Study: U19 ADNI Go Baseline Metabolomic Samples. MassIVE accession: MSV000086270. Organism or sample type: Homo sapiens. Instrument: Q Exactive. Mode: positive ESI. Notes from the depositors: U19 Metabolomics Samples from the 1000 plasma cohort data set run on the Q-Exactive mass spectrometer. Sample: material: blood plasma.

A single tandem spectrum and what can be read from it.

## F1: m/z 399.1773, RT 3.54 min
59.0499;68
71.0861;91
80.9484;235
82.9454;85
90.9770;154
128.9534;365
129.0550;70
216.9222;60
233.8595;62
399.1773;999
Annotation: Ion formula C21H28NaO6+; adduct and structure open. Another ion of the same compound would help confirm this.
